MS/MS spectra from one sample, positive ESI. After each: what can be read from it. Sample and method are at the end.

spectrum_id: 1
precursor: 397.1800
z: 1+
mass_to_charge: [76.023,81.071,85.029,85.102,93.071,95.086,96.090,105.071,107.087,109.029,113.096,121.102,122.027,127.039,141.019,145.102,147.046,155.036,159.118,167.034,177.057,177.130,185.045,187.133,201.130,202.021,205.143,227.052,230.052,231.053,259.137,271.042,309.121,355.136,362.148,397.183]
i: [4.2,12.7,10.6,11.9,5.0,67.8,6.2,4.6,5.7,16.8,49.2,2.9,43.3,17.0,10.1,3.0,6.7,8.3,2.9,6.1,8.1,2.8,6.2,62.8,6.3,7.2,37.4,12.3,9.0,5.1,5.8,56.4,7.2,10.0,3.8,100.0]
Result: Low-mass fragments fit 113.096 C7H13O+, 109.029 C6H5O2+, 95.086 C7H11+, 85.102 C6H13+, 85.029 C4H5O2+, 81.071 C6H9+. Retention 2.9 min.

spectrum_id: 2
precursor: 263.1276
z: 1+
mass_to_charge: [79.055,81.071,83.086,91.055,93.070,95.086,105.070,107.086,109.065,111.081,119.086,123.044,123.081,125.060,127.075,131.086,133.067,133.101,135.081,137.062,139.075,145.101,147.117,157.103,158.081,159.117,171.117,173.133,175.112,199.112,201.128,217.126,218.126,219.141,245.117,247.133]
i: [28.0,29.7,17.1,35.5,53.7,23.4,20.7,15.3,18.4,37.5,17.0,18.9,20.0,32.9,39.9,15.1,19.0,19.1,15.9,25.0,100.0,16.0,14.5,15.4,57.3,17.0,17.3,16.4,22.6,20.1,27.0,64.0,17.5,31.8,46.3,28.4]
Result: Mass differences fit H2O to 245.117, CH2O2 + H2O to 199.112, C5H8O4 to 131.086. Low-mass fragments fit 173.133 C13H17+, 171.117 C13H15+, 159.117 C12H15+, 147.117 C11H15+, 145.101 C11H13+, 135.081 C9H11O+, 133.101 C10H13+, 131.086 C10H11+, 125.060 C7H9O2+, 123.081 C8H11O+, 119.086 C9H11+, 111.081 C7H11O+, 109.065 C7H9O+, 107.086 C8H11+, 105.070 C8H9+, 95.086 C7H11+, 93.070 C7H9+, 91.055 C7H7+, 83.086 C6H11+, 81.071 C6H9+, 79.055 C6H7+. Often a marker: 91.055 (benzyl or tropylium); isomers are possible. Retention 2.9 min.

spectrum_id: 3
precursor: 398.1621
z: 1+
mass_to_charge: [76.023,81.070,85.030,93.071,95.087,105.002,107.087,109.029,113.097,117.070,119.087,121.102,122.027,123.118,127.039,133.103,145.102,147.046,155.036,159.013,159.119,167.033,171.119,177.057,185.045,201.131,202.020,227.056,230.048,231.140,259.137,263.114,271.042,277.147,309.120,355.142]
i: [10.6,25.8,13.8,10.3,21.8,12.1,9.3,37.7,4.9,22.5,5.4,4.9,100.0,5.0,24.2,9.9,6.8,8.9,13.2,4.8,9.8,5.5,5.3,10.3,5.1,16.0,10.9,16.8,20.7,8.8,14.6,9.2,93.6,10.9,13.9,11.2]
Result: Low-mass fragments fit 117.070 C9H9+, 109.029 C6H5O2+, 107.087 C8H11+, 81.070 C6H9+. Retention 2.9 min.

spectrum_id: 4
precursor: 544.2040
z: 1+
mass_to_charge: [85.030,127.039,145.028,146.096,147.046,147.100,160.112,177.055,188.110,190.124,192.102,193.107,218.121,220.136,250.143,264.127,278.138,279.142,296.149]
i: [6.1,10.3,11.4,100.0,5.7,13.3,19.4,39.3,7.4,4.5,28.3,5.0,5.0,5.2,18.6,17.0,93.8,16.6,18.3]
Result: Tentative composition C24H34NO13+. Retention 2.9 min.
Peaks: 127.039 C6H7O3+; 145.028 C9H5O2+; 146.096 C10H12N+; 160.112 C11H14N+; 177.055 C10H9O3+; 192.102 C11H14NO2+; 250.143 C14H20NO3+; 278.138 C15H20NO4+; 296.149 C15H22NO5+

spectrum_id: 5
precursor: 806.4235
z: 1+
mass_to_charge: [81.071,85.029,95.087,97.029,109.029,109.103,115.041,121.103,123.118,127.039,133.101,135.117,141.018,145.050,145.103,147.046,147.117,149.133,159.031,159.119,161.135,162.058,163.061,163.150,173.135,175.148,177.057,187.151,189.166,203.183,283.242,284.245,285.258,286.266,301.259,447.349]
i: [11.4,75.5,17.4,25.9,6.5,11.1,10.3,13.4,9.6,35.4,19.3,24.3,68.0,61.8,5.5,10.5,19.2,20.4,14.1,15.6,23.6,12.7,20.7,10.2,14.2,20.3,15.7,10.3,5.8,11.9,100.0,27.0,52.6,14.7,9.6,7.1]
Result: Low-mass fragments fit 149.133 C11H17+, 147.117 C11H15+, 135.117 C10H15+, 133.101 C10H13+, 123.118 C9H15+, 109.029 C6H5O2+, 97.029 C5H5O2+, 85.029 C4H5O2+. Retention 2.9 min.

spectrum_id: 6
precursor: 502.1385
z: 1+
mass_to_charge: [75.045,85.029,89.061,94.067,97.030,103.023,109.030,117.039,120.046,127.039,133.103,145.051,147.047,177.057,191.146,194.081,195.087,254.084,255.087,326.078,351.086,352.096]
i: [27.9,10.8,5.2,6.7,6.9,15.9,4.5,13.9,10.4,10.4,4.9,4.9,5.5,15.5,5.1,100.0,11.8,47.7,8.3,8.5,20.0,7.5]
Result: Low-mass fragments fit 127.039 C6H7O3+, 85.029 C4H5O2+. Retention 2.9 min.

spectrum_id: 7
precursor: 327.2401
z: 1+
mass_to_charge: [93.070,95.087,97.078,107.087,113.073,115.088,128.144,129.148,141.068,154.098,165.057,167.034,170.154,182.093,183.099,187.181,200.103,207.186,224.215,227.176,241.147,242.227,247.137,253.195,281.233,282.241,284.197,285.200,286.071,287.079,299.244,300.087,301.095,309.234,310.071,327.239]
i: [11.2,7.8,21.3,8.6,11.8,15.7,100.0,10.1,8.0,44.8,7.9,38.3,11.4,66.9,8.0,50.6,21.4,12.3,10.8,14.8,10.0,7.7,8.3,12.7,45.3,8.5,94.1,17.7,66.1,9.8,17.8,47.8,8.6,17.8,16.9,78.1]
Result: Low-mass fragments fit 154.098 C7H12N3O+, 128.144 C8H18N+, 93.070 C7H9+. Candidate ion formulas, none certain: C16H31N4O3+ (score 0.19, explains 57%). Retention 3.0 min.

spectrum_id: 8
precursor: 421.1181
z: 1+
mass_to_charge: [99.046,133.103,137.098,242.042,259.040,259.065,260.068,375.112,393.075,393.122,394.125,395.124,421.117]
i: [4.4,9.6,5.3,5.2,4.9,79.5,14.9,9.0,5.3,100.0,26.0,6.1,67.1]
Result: Mass differences fit C6H10O5 to 259.065. Retention 3.0 min.

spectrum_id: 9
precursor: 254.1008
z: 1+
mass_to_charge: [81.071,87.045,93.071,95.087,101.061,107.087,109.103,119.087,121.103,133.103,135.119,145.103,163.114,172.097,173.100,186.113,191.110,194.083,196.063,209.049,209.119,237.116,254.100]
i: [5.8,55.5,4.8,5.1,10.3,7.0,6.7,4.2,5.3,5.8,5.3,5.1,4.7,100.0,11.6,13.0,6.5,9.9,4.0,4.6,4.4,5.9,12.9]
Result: C10H17NNaO5+; most likely C10H17NO5 as [M+Na]+. No structure assigned. This ion alone may not settle the call. Retention 3.0 min.
Peaks: 87.045 C4H7O2+; 172.097 C8H14NO3+ (C2H3NaO2 lost); 186.113 C9H16NO3+ (CHNaO2 lost); 254.100 C10H17NNaO5+ (precursor)

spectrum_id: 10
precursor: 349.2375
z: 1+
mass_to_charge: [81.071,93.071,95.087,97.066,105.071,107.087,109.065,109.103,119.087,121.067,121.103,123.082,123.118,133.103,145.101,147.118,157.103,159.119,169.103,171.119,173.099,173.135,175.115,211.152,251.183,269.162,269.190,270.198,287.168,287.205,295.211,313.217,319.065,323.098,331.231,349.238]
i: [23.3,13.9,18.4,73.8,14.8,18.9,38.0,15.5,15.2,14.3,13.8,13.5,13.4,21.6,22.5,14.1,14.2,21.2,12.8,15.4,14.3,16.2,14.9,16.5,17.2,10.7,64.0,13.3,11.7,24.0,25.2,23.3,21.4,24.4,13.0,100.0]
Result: C21H33O4+; most likely C21H32O4 as [M+H]+. No structure assigned. Much of the strong signal is not assigned to this ion. Retention 3.0 min.

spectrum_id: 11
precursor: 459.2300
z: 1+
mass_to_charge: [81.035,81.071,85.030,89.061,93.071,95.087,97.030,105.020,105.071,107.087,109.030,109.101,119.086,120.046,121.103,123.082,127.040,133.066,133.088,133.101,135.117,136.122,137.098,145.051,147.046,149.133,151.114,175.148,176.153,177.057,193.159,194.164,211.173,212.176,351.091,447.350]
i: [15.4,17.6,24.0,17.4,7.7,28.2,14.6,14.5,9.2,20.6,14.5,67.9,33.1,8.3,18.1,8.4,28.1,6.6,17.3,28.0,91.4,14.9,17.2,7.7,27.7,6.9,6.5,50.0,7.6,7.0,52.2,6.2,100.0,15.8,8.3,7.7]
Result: Low-mass fragments fit 149.133 C11H17+, 135.117 C10H15+, 133.101 C10H13+, 127.040 C6H7O3+, 119.086 C9H11+, 109.101 C8H13+, 105.071 C8H9+. Retention 3.1 min.

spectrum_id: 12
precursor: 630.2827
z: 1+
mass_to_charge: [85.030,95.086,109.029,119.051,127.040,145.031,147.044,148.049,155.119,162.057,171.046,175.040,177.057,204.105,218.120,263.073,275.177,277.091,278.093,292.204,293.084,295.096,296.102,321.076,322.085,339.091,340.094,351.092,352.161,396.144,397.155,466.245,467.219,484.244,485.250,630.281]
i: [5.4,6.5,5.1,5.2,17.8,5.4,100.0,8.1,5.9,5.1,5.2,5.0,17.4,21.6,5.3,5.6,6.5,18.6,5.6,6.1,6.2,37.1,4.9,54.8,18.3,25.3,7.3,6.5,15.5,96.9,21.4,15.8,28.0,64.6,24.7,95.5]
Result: C35H40N3O8+; most likely C35H39N3O8 as [M+H]+. No structure assigned. A better scan would help confirm this. Retention 3.1 min.
Peaks: 95.086 C7H11+; 109.029 C6H5O2+; 147.044 C9H7O2+; 175.040 C10H7O3+; 177.057 C13H7N+•; 275.177 C16H23N2O2+; 321.076 C19H13O5+; 322.085 C19H14O5+•; 396.144 C22H22NO6+; 397.155 C25H21N2O3+; 467.219 C26H31N2O6+; 484.244 C26H34N3O6+; 630.281 C35H40N3O8+ (precursor)

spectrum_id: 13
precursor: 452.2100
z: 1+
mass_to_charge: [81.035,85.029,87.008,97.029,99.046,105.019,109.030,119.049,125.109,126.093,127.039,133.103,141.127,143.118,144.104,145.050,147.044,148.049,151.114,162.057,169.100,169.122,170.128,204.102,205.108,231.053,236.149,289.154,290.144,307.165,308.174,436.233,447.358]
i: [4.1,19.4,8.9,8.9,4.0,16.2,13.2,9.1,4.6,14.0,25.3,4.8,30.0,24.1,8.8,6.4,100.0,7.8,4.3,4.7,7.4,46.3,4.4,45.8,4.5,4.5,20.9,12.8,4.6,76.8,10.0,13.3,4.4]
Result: Low-mass fragments fit 105.019 C3H5O4+, 97.029 C5H5O2+, 87.008 C3H3O3+, 85.029 C4H5O2+. Retention 3.1 min.

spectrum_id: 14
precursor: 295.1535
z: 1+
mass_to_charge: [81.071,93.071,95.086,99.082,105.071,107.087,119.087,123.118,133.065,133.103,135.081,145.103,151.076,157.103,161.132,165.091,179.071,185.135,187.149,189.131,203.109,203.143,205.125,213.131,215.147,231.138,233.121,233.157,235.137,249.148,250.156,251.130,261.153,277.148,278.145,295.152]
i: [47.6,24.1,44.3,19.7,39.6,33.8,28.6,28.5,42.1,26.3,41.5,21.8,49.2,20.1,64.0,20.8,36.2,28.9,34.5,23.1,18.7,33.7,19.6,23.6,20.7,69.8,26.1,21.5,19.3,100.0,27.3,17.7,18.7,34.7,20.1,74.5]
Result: Mass differences fit CH2O2 to 249.148, CH2O2 + H2O to 231.138. Candidate ion formulas, none certain: C16H23O5+ (score 0.61, explains 60%). If right, neutral C16H22O5, [M+H]+. If C16H23O5+: fragment formulas: 249.148 C15H21O3+, 231.138 C15H19O2+, 203.143 C14H19O+, 187.149 C14H19+, 179.071 C10H11O3+, 165.091 C10H13O2+, 161.132 C12H17+, 151.076 C9H11O2+, 135.081 C9H11O+, 133.065 C9H9O+, 95.086 C7H11+. Retention 3.1 min.

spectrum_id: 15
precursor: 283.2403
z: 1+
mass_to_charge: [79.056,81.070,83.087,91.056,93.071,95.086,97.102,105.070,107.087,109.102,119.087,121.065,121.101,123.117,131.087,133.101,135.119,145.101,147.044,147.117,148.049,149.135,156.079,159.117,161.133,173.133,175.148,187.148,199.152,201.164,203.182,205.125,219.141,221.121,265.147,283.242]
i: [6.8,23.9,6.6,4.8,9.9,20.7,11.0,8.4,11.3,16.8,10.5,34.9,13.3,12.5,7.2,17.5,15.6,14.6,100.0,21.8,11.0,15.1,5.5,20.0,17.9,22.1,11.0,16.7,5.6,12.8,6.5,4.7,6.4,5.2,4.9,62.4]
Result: Tentative composition C21H31+. A better scan would help confirm this. Retention 3.1 min.
Peaks: 81.070 C6H9+; 93.071 C7H9+; 95.086 C7H11+; 97.102 C7H13+; 105.070 C8H9+; 109.102 C8H13+; 121.101 C9H13+; 123.117 C9H15+; 133.101 C10H13+; 145.101 C11H13+; 147.117 C11H15+; 159.117 C12H15+; 161.133 C12H17+; 173.133 C13H17+; 175.148 C13H19+; 187.148 C14H19+ (C7H12 lost); 201.164 C15H21+ (C6H10 lost); 283.242 C21H31+ (precursor)
Ranked candidates for C21H34O2 [M+H-2H2O]+: 13% C=CC1CCC2C3C(O)CC4CC(O)CCC4(C)C3CCC12C; 7% C=CC1CCC2C3CCC4CC(O)CCC4(C)C3CC(O)C12C; 80% other

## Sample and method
Sample origin: Zea mays
MS platform: Q-Exactive
Study design: Untargeted LC-MS/MS metabolomics of maize plants, with healthy and infected groups and a set of tissue-type samples. The design appears to compare healthy with infected plants.
This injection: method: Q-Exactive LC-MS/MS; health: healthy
Study: 3D-Maize I
